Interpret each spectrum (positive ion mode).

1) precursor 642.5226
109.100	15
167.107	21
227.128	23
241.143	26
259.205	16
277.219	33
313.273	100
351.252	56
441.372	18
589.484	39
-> Fragments with one fitting formula: 167.107 C10H15O2+. No confident formula. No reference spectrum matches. Eluted at 15.7 min.

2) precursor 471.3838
95.086	4	C7H11+
137.133	4	C10H17+
411.358	7
437.357	4
439.357	70	C30H47O2+ (CH4O lost)
439.404	7
440.361	15
453.347	11
455.351	7	C30H47O3+ (CH4 lost)
471.383	100	C31H51O3+ (precursor)
-> Ion C31H51O3+, likely [M+H]+ of C31H50O3; structure open. Eluted at 15.8 min.

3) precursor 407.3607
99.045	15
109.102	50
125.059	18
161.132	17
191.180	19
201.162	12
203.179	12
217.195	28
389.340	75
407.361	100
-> Fragments with one fitting formula: 109.102 C8H13+. No confident formula. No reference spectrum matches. Eluted at 15.8 min.

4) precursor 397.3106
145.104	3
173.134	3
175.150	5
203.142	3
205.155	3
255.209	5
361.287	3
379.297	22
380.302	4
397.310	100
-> Formula candidates: C27H41O2+ 0.94. Assuming C27H41O2+: fragment formulas: 379.297 C27H39O+, 361.287 C27H37+. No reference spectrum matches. Eluted at 15.8 min.

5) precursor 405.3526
95.085	23	C7H11+
109.102	42	C8H13+
149.133	12
159.117	28	C12H15+
187.148	18	C14H19+
205.195	100	C15H25+
213.163	15	C16H21+
219.212	18
241.194	11	C18H25+
405.351	40	C30H45+ (precursor)
-> Best ion formula, uncertain: C30H45+. Eluted at 15.8 min.

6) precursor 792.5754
184.075	100	C12H10NO+
185.077	5
189.162	2
335.258	4
383.337	2
613.481	2
614.494	2
758.568	3
774.573	6
792.577	58	C42H83NO10P+ (precursor)
-> Probably PC 34:1;O2, C42H82NO10P, as [M+H]+. Eluted at 15.8 min.

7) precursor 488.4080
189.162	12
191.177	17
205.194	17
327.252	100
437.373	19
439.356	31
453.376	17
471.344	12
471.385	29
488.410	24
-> Best ion formula, uncertain: C31H54NO3+. A better scan would help confirm this. Some main peaks are unassigned, so the spectrum may be mixed. Eluted at 15.8 min.

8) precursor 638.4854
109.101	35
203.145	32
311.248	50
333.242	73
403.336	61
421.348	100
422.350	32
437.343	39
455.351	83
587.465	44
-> Fragments with one fitting formula: 109.101 C8H13+. No confident formula. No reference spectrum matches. Eluted at 15.9 min.

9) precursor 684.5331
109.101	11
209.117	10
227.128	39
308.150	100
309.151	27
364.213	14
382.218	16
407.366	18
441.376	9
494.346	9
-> Best ion formula, uncertain: C39H75NO6P+. Eluted at 15.9 min.

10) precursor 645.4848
109.100	25
121.101	56
133.101	30
151.113	28
161.134	55
175.148	52
177.057	50	C13H7N+•
187.142	26
427.364	44
455.353	100	C30H47O3+
-> Best ion formula, uncertain: C38H65N2O6+. Eluted at 15.9 min.

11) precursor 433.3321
71.086	16	C5H11+
85.101	42	C6H13+
127.148	19	C9H19+
141.164	15	C10H21+
149.023	100	C8H5O3+
167.035	23	C8H7O4+
275.163	8	C17H23O3+
293.173	9	C17H25O4+
335.330	24	C23H43O+ (C4H2O3 lost)
433.333	12	C27H45O4+ (precursor)
-> Ion C27H45O4+, likely [M+H]+ of C27H44O4; structure open. Class: Benzene and substituted derivatives. Eluted at 15.9 min.
Ranked candidates for C27H44O4 [M+H]+: 2-O-decyl 1-O-nonyl benzene-1,2-dicarboxylate, CCCCCCCCCCOC(=O)c1ccccc1C(=O)OCCCCCCCCC: 0.30; CC(C)CCCCCCCOC(=O)c1ccccc1C(=O)OCCCCCCC(C)C: 0.03; CC(CCCOC(=O)c1ccccc1C(=O)OCCC(C)CC(C)(C)C)CC(C)(C)C (in silico): 0.03; other: 0.64

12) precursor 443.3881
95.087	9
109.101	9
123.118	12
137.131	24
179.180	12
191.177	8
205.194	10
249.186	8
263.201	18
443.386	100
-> Composition C30H51O2+; not identified further. Eluted at 16.0 min.

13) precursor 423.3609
95.086	13	C7H11+
109.102	14	C8H13+
123.118	6
137.132	33	C10H17+
151.148	14	C11H19+
177.162	9
215.180	9	C16H23+
255.212	9	C19H27+
405.347	18
423.362	100	C30H47O+ (precursor)
-> Best ion formula, uncertain: C30H47O+. Eluted at 16.0 min.

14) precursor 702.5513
81.073	11
109.101	11	C8H13+
121.100	11
137.097	11	C9H13O+
241.144	39	C13H21O4+
255.161	12	C17H21NO+•
259.204	16
341.304	100	C21H41O3+
495.404	37	C30H55O5+
617.520	26
-> Best ion formula, uncertain: C39H76NO9+. Eluted at 16.0 min.

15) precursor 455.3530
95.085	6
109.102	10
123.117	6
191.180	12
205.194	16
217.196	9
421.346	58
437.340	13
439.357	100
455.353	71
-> Composition C30H47O3+; not identified further. Eluted at 16.1 min.

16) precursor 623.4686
109.100	16	C8H13+
161.134	16
173.132	13	C13H17+
175.147	18
183.102	24	C10H15O3+
187.150	15
421.346	22	C30H45O+
437.340	40	C30H45O2+
455.353	100	C30H47O3+
456.358	20
-> Best ion formula, uncertain: C40H63O5+. Eluted at 16.1 min.

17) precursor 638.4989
263.201	7	C17H27O2+
273.188	6
291.195	30	C18H27O3+
313.272	83	C19H37O3+
314.276	10
365.232	100	C21H33O5+
366.235	11
421.346	5
603.461	99	C37H63O6+ (H2O + NH3 lost)
604.464	22
-> Best ion formula, uncertain: C37H68NO7+. Eluted at 16.2 min.

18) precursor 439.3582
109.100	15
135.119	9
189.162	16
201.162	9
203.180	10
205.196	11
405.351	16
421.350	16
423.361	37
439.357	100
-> Composition C30H47O2+; not identified further. Eluted at 16.2 min.

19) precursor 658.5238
83.085	9	C6H11+
193.123	26	C12H17O2+
239.236	7	C16H31O+
267.159	79	C15H23O4+
268.164	7
313.273	100	C19H37O3+
314.278	12
385.258	17	C21H37O6+
505.389	22
623.486	15	C37H67O7+ (H2O + NH3 lost)
-> Best ion formula, uncertain: C37H72NO8+. Eluted at 16.2 min.

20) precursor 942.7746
139.077	2
167.073	2
177.091	8	C11H13O2+
399.363	2
427.355	3
445.368	23	C29H49O3+
446.370	4
463.379	100	C29H51O4+
464.382	19
480.404	2
-> Ion C58H104NO8+, likely [2M+NH4]+ of C29H50O4; structure open. This ion alone may not settle the call. Eluted at 16.2 min.

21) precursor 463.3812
139.075	10	C8H11O2+
167.071	8	C9H11O3+
177.091	41	C11H13O2+
399.361	9	C28H47O+ (CH2O2 + H2O lost)
403.357	9	C27H47O2+ (C2H4O2 lost)
417.373	8	C28H49O2+ (CH2O2 lost)
427.357	15	C29H47O2+ (2 H2O lost)
445.370	100	C29H49O3+ (H2O lost)
446.372	19
463.379	62	C29H51O4+ (precursor)
-> Ion C29H51O4+, likely [M+H]+ of C29H50O4; structure open. Eluted at 16.2 min.
Ranked candidates for C29H50O4 [M+H]+: CC1=C(C)C(=O)C2(CCC(C)(O)CCCC(C)CCCC(C)CCCC(C)C)OC2(C)C1=O: 0.12; Alpha-Tocospiro A, CC(=O)C1(O)C(C)=C(C)C(=O)C12CCC(C)(CCCC(C)CCCC(C)CCCC(C)C)O2: 0.11; CC1=C(CCC(C)(O)CCCC(C)CCCC(C)CCCC(C)C)C(=O)C2(C)OC2(C)C1=O: 0.11; CC(=O)C12OC(C)(CCCC(C)CCCC(C)CCCC(C)C)CCC1(O)C(=O)C(C)=C2C: 0.05; CC1=C2CCC(C)(CCCC(C)CCCC(C)CCCC(C)C)OC23OC3(C)C(C)(O)C1=O: 0.03; other: 0.58

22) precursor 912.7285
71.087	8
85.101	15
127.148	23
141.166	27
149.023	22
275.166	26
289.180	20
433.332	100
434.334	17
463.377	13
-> Fragments with one fitting formula: 127.148 C9H19+, 85.101 C6H13+. No confident formula. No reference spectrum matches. Eluted at 16.2 min.

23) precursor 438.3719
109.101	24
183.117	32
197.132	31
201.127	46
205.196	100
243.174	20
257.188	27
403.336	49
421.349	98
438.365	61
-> Formula candidates: C30H48NO+ 0.76. Top candidate: [M+H]+ of C30H47NO. Assuming C30H48NO+: main product ions: 421.349 C30H45O+, 403.336 C30H43+, 243.174 C17H23O+, 205.196 C15H25+, 201.127 C14H17O+, 197.132 C15H17+, 183.117 C14H15+, 109.101 C8H13+. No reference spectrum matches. Eluted at 16.3 min.

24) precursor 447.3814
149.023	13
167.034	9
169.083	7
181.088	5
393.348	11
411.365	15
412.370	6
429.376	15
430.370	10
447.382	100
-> Best ion formula, uncertain: C29H51O3+. A better scan would help confirm this. Eluted at 16.3 min.

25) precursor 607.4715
109.101	19	C8H13+
133.102	8
187.147	10	C14H19+
189.164	25	C14H21+
201.164	14	C15H21+
271.246	8
421.347	100	C30H45O+
422.350	17
438.343	10
439.357	62	C30H47O2+
-> Best ion formula, uncertain: C40H63O4+. Eluted at 16.3 min.

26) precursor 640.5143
133.102	13
147.117	13
259.206	42	C18H27O+
275.201	24	C18H27O2+
313.274	100	C19H37O3+
333.243	48	C21H33O3+
349.238	16	C21H33O4+
507.406	42	C31H55O5+
547.436	23	C34H59O5+ (C3H11NO2 lost)
589.482	45
-> Best ion formula, uncertain: C37H70NO7+. This ion alone may not settle the call. Eluted at 16.4 min.

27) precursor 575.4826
109.102	100	C8H13+
135.116	9
147.118	8
151.114	8
161.133	11
189.164	23	C14H21+
191.179	57	C14H23+
203.179	12	C15H23+
217.195	29	C16H25+
407.367	39	C30H47+
-> Best ion formula, uncertain: C40H63O2+. Eluted at 16.4 min.

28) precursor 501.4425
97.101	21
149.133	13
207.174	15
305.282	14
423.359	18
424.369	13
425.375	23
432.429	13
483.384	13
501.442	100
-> Composition C32H57N2O2+; not identified further. This ion alone may not settle the call. Eluted at 16.4 min.

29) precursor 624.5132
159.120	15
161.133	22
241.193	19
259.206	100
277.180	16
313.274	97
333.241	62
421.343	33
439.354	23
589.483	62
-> No confident formula. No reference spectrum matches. Eluted at 16.5 min.

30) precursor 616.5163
95.086	7	C7H11+
109.102	9	C8H13+
217.194	11	C16H25+
235.206	24	C16H27O+
309.242	72	C19H33O3+
313.274	100	C19H37O3+
314.276	10
467.373	47
547.472	54
548.474	13
-> Best ion formula, uncertain: C35H70NO7+. Eluted at 16.5 min.

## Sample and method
Source given for the study: eudicotyledons
Mass spectrometer: Maxis II q-TOF
Preparation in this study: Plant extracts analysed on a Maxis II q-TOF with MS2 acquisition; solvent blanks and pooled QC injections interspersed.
Study: Various plant parts
Tags: Euphorbia, LC-MS
